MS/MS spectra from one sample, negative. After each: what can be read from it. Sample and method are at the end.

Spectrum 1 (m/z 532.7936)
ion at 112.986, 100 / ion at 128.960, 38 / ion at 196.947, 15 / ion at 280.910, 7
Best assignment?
Likely inorganic or metal-containing ion. Estimated probability 0.80. Observed at 5.4 min. Energy setting: 37.

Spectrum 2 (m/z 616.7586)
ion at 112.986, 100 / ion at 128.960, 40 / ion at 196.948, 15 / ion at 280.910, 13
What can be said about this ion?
Likely inorganic or metal-containing ion. Estimated probability 0.80. Observed at 5.4 min. Energy setting: 37.

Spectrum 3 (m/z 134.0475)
ion at 62.217, 3 / ion at 78.490, 3 / ion at 84.409, 4 / ion at 107.037, 25 = C4H3N4- (loss of HCN) / ion at 134.048, 100 = precursor
Annotation?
Likely formula C5H5N5 ([M-H]-, ion C5H4N5-). This scan alone may not settle the call. Estimated probability 0.92. Observed at 5.6 min. Energy setting: 37.
Ranked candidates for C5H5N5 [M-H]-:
- Adenine, Nc1nc[nH]c2ncnc1-2 (46%)
- 1H-Pyrazolo[3,4-d]pyrimidin-4-amine, Nc1ncnc2[nH]ncc12 (12%)
- not listed (42%)

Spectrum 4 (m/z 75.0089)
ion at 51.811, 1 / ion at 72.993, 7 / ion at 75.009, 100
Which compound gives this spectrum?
The ion is C2H3O3-. This scan alone may not settle the call. Observed at 5.4 min. Energy setting: 37.

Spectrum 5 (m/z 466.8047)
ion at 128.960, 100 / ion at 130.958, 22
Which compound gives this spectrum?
Likely inorganic or metal-containing ion. Estimated probability 0.65. Observed at 5.4 min. Energy setting: 37.

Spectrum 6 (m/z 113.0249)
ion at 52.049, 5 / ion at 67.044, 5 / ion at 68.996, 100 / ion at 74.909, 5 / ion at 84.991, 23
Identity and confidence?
Likely formula C5H6O3 ([M-H]-, ion C5H5O3-). Some main peaks are unassigned, so the spectrum may be mixed. The spectrum may be mixed. Observed at 5.6 min. Energy setting: 37.

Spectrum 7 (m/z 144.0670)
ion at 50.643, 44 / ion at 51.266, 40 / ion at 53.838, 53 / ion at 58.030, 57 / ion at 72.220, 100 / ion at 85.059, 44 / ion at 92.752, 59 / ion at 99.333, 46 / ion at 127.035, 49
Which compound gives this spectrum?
Likely formula C6H11NO3 ([M-H]-, ion C6H10NO3-). Some main peaks are unassigned, so the spectrum may be mixed. Observed at 5.6 min. Energy setting: 37.

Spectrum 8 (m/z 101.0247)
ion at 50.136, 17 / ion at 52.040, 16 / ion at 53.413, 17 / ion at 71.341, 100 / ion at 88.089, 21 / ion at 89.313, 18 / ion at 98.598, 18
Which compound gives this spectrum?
The ion is C4H5O3-. This scan alone may not settle the call. Observed at 5.4 min. Energy setting: 37.

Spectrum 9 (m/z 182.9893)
ion at 68.996, 73 = CF3- / ion at 98.950, 5 / ion at 112.986, 100 = C2F3O2- (loss of CHF3)
What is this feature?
Ion formula probably C3HF6O2-. Estimated probability 0.82. Observed at 5.5 min. Energy setting: 37.

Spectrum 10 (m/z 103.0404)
ion at 59.014, 100 = C2H3O2- (loss of C2H4O) / ion at 72.111, 8 / ion at 103.040, 8 = precursor
What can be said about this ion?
The ion is C4H7O3-. This scan alone may not settle the call. Estimated probability 0.97. Observed at 5.6 min. Energy setting: 37.

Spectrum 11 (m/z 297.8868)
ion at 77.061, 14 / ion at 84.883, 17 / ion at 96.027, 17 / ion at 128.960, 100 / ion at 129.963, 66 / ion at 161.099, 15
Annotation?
Likely inorganic or metal-containing ion. Estimated probability 0.65. Observed at 5.4 min. Energy setting: 37.

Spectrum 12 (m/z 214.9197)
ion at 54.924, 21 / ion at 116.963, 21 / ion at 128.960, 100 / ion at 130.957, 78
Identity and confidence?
Likely inorganic or metal-containing ion. Estimated probability 0.65. Observed at 5.4 min. Energy setting: 37.

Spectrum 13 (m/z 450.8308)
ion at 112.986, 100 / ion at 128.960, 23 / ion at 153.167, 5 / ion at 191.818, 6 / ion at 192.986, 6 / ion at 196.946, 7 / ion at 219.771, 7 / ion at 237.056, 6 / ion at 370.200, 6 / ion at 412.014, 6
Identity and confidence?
Likely inorganic or metal-containing ion. Estimated probability 0.80. Observed at 5.5 min. Energy setting: 37.

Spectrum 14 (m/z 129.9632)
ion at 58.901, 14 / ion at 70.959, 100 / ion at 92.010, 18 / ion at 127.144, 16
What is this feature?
Likely inorganic or metal-containing ion. Estimated probability 0.65. Observed at 5.4 min. Energy setting: 37.

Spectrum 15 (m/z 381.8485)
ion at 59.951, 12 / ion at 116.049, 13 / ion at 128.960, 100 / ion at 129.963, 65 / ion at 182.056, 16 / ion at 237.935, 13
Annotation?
Likely inorganic or metal-containing ion. Estimated probability 0.65. Observed at 5.5 min. Energy setting: 37.

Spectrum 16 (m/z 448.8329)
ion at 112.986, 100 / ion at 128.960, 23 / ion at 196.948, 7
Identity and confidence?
Likely inorganic or metal-containing ion. Estimated probability 0.80. Observed at 5.4 min. Energy setting: 37.

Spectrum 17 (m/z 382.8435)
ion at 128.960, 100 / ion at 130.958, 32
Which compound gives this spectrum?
Likely inorganic or metal-containing ion. Estimated probability 0.65. Observed at 5.4 min. Energy setting: 37.

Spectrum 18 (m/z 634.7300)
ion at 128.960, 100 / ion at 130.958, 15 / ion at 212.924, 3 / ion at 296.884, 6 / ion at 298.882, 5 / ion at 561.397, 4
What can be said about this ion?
Likely inorganic or metal-containing ion. Estimated probability 0.80. Observed at 5.4 min. Energy setting: 37.

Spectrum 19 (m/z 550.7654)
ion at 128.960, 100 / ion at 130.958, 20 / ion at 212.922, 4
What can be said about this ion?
Likely inorganic or metal-containing ion. Estimated probability 0.80. Observed at 5.4 min. Energy setting: 37.

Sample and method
Organism or sample type: Mus musculus
Acquired on: Thermo Q Exactive Plus Orbitrap
Sample metadata: treatment: 5 mM glutamine resupply after glutamine-free medium; material: primary hepatocytes; time: 60 min after glutamine; genotype: wild type; chromatography: Other; HILICpak VT50 2D column (150 mm x 2.0 mm, 5 µm particle size, Shodex, Japan)
Study: GLS2KO vs WT mouse hepatocytes
